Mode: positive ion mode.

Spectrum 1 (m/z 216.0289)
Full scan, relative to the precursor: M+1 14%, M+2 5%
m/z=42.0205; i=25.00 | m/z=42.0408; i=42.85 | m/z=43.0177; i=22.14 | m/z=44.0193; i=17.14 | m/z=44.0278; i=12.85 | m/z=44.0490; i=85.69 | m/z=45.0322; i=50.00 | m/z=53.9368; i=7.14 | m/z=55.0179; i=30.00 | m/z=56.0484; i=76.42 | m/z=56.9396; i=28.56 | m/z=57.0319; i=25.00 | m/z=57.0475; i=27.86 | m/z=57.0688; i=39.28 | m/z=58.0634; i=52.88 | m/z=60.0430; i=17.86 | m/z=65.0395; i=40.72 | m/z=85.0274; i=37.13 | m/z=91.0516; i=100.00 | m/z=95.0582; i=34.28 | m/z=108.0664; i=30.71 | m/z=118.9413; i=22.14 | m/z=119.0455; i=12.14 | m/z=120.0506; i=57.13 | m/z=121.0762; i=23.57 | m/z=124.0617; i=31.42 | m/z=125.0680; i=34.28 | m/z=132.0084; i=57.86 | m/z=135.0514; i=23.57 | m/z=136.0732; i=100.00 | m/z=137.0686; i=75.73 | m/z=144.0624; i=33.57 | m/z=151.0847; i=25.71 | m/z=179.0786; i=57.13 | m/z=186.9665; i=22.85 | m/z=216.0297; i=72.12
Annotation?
Precursor loses SO3 to 136.0732. Low-mass fragments fit 65.0395 C5H5+, 60.0430 C2H6NO+, 58.0634 C3H8N+, 57.0688 C4H9+, 57.0319 C3H5O+, 56.0484 C3H6N+, 55.0179 C3H3O+, 45.0322 C2H5O+, 44.0490 C2H6N+, 43.0177 C2H3O+. Formula: undetermined. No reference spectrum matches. RT = 4.0 min Energy setting: 20.

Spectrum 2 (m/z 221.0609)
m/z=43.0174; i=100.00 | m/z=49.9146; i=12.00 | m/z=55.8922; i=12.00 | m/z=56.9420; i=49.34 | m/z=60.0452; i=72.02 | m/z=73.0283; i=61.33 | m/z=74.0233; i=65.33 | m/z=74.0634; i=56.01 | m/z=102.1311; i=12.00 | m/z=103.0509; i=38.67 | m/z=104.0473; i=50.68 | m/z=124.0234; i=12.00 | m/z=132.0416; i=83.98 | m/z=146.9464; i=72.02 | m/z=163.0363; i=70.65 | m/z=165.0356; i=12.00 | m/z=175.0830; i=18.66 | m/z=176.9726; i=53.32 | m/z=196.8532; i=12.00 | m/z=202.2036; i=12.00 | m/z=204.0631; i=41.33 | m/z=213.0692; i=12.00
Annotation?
Ion C7H10N4NaO3+, likely [M+Na]+ of C7H10N4O3; structure open. Another ion of the same compound would help confirm this. (p = 0.90) The spectrum may be mixed. RT = 4.0 min Energy setting: 20.
Fragment ions: 165.0356: C4H6N4NaO2+ loss of C3H4O; 132.0416: C6H7NNaO+ loss of CH3N3O2; 74.0233: C2H4NO2+; 73.0283: C3H5O2+; 60.0452: C2H6NO+; 43.0174: C2H3O+

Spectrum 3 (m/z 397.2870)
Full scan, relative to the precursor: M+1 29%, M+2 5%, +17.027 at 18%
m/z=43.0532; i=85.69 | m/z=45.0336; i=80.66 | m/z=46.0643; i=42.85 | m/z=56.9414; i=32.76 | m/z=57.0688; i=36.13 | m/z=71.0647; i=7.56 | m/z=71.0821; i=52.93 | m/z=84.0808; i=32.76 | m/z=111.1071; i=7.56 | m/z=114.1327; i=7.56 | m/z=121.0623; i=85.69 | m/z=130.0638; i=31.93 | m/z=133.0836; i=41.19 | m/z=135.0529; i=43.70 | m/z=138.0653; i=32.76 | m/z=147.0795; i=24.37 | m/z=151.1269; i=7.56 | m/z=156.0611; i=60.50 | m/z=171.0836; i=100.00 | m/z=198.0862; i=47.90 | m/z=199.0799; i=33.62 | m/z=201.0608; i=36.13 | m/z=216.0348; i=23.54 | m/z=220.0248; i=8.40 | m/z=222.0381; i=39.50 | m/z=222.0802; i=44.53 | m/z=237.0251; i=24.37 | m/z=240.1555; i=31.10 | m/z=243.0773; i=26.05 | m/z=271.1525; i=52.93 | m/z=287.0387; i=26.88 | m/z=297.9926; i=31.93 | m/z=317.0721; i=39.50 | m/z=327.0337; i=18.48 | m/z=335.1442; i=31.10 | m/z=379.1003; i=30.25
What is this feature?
Low-mass fragments fit 84.0808 C5H10N+, 57.0688 C4H9+, 46.0643 C2H8N+, 45.0336 C2H5O+, 43.0532 C3H7+. Possible markers: 84.0808 (lysine or pipecolate immonium). Formula: undetermined. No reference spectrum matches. RT = 4.0 min Energy setting: 20.

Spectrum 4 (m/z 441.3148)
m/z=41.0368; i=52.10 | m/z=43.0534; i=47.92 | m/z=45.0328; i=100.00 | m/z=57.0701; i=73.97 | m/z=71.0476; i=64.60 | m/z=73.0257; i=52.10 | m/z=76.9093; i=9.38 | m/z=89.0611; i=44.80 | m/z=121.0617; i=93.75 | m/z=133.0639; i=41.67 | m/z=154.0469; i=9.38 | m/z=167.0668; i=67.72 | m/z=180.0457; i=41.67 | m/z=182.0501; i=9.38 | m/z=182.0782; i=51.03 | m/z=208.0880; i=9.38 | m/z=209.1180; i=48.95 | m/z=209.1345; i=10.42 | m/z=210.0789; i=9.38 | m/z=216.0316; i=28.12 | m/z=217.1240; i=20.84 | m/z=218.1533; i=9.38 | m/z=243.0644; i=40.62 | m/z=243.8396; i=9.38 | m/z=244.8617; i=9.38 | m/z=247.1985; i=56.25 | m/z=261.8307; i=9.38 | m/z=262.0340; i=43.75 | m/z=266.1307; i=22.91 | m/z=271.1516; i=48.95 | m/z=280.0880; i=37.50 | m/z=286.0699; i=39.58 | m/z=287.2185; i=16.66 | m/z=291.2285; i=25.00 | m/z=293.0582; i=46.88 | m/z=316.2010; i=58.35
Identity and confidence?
Low-mass fragments fit 89.0611 C4H9O2+, 57.0701 C4H9+, 45.0328 C2H5O+, 43.0534 C3H7+, 41.0368 C3H5+. Possible markers: 89.0611 (polyethylene glycol unit). Formula: undetermined. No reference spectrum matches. The spectrum may be mixed. RT = 4.0 min Energy setting: 20.

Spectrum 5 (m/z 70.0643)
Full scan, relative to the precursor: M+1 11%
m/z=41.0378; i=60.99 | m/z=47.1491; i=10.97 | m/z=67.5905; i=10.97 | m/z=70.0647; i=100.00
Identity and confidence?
Tentative composition C4H8N+. A better scan would help confirm this. (p = 0.87). RT = 4.0 min Energy setting: 20.
Fragment ions: 70.0647: C4H8N+ (precursor); 41.0378: C3H5+ loss of CH3N

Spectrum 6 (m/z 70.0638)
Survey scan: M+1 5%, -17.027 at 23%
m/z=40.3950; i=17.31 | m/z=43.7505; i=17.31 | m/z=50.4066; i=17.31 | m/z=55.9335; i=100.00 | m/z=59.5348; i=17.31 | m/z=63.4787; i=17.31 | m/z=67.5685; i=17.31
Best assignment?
Tentative composition C4H8N+. A better scan would help confirm this. Much of the strong signal is not assigned to this ion. RT = 4.1 min Energy setting: 20.

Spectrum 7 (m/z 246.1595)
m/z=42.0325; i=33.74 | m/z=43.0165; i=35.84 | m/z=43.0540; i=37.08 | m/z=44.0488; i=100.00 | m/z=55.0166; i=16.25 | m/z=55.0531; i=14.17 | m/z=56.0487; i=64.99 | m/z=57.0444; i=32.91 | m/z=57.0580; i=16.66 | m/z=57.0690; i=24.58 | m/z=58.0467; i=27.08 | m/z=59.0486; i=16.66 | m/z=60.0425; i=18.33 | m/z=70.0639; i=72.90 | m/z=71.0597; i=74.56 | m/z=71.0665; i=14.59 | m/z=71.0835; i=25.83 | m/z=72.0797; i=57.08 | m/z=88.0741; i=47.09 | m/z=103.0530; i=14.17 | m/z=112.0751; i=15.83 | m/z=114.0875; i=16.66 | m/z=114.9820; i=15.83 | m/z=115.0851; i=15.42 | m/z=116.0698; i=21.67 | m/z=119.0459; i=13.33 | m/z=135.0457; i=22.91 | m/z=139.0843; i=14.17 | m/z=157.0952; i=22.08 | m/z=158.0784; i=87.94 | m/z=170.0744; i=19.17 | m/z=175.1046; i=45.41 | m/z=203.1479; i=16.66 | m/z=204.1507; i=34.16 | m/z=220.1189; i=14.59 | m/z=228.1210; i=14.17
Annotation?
Precursor loses C2H2O to 204.1507. Low-mass fragments fit 115.0851 C5H11N2O+, 88.0741 C4H10NO+, 72.0797 C4H10N+, 71.0835 C5H11+, 71.0597 C3H7N2+, 70.0639 C4H8N+, 60.0425 C2H6NO+, 59.0486 C3H7O+, 57.0690 C4H9+, 57.0444 C2H5N2+, 56.0487 C3H6N+, 55.0531 C4H7+, 55.0166 C3H3O+, 44.0488 C2H6N+, 43.0540 C3H7+, 43.0165 C2H3O+, 42.0325 C2H4N+. Possible markers: 70.0639 (proline immonium). Formula: undetermined. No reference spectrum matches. RT = 4.1 min Energy setting: 20.

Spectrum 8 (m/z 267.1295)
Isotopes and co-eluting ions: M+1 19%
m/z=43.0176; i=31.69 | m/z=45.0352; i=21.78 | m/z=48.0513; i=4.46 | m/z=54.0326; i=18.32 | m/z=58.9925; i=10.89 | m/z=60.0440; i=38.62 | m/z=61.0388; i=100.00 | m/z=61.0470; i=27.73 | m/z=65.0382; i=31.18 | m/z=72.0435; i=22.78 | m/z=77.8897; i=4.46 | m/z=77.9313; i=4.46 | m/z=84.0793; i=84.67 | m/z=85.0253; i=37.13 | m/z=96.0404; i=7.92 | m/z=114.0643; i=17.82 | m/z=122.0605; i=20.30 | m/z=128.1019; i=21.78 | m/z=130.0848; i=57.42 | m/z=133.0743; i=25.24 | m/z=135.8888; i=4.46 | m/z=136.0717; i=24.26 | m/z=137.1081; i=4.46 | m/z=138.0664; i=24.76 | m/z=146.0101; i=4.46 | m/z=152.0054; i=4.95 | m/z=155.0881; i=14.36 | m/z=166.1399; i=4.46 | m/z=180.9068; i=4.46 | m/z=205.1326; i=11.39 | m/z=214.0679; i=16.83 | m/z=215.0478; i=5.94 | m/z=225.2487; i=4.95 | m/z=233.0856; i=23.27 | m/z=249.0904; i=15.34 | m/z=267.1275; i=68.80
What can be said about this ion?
Low-mass fragments fit 84.0793 C5H10N+, 72.0435 C3H6NO+, 60.0440 C2H6NO+, 54.0326 C3H4N+, 45.0352 C2H5O+, 43.0176 C2H3O+. Possible markers: 84.0793 (lysine or pipecolate immonium). Formula: undetermined. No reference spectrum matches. RT = 4.1 min Energy setting: 20.

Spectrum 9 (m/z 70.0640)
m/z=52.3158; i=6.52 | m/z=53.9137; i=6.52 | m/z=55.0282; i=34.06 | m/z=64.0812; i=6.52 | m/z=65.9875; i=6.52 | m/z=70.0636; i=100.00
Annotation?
Tentative composition C4H8N+. A better scan would help confirm this. RT = 4.1 min Energy setting: 20.

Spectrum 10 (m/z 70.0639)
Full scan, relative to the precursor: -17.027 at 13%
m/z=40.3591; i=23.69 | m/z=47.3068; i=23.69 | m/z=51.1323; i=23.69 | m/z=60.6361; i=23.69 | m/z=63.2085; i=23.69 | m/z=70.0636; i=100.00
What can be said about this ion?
Tentative composition C4H8N+. A better scan would help confirm this. RT = 4.1 min Energy setting: 20.

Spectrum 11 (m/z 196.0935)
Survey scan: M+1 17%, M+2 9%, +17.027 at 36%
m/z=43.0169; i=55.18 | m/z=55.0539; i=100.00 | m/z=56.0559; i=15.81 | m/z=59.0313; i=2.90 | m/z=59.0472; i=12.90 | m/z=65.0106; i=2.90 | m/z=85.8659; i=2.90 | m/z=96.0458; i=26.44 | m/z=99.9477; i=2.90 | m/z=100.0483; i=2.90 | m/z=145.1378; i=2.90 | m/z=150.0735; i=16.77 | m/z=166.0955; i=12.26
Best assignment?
Tentative composition C10H14NO3+. (p = 0.77). RT = 4.1 min Energy setting: 20.
Fragment ions: 96.0458: C5H6NO+; 59.0472: C3H7O+; 55.0539: C4H7+; 43.0169: C2H3O+

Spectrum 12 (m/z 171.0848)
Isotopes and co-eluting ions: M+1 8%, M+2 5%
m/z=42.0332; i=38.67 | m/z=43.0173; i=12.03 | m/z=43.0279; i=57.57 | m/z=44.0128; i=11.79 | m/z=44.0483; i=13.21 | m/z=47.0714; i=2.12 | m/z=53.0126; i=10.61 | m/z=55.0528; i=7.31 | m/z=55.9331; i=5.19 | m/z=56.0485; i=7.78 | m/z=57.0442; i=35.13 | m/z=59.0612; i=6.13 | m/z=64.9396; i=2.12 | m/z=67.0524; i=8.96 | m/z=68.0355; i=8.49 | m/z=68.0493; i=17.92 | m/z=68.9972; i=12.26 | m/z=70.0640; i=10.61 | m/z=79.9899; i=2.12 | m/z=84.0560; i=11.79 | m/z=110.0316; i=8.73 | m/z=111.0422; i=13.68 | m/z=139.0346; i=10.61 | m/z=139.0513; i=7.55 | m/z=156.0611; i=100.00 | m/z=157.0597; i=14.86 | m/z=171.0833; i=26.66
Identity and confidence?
The ion is C6H11N4O2+. Likely class: Diazines. A better scan would help confirm this. (p = 0.97). RT = 4.1 min Energy setting: 20.
Fragment ions: 84.0560: C3H6N3+ loss of C3H5NO2; 70.0640: C4H8N+; 68.9972: C3HO2+; 68.0493: C4H6N+; 59.0612: C2H7N2+; 57.0442: C2H5N2+; 56.0485: C3H6N+; 55.0528: C4H7+; 53.0126: C2HN2+; 44.0483: C2H6N+; 44.0128: CH2NO+; 43.0173: C2H3O+; 42.0332: C2H4N+

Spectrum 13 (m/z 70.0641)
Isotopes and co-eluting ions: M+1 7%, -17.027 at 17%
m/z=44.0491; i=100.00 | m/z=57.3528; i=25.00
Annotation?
Tentative composition C4H8N+. A better scan would help confirm this. (p = 0.77). RT = 4.1 min Energy setting: 20.
Fragment ions: 44.0491: C2H6N+ loss of C2H2

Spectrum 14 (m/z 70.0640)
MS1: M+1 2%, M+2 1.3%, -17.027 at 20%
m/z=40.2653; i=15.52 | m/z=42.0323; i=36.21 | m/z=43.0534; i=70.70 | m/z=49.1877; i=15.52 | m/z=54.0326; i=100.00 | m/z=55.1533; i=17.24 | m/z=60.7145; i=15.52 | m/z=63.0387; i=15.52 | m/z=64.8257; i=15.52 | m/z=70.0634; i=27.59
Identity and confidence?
Tentative composition C4H8N+. A better scan would help confirm this. (p = 0.87). RT = 4.1 min Energy setting: 20.
Fragment ions: 70.0634: C4H8N+ (precursor); 54.0326: C3H4N+ loss of CH4; 43.0534: C3H7+ loss of HCN; 42.0323: C2H4N+ loss of C2H4
Possible structures for C4H7N [M+H]+ (probability): 2-methylcyclopropan-1-imine, CC1CC1=N (12%); 2-methylideneazetidine, C=C1CCN1 (4%); 1-Pyrroline, C1=NCCC1 (3%); Butyronitrile, CCCC#N (3%); none of these (78%)

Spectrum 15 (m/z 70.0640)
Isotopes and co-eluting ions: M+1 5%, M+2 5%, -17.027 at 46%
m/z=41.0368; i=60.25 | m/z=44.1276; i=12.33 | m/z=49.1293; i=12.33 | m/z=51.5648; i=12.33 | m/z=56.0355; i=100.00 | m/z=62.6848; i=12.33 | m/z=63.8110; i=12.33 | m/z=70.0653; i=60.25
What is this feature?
Tentative composition C4H8N+. A better scan would help confirm this. Much of the strong signal is not assigned to this ion. RT = 4.2 min Energy setting: 20.

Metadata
Species: Homo sapiens
Instrument: Bruker TIMS tof MS
Run details: extract: untreated raw urine; material: urine; factor: Metabolite peak Area; sample source: Urine; chromatography: Reversed phase; Bruker Intensity Solo 1.8 C18-2 (2.1 × 100 mm 1.8 μm 90 Å)
Project: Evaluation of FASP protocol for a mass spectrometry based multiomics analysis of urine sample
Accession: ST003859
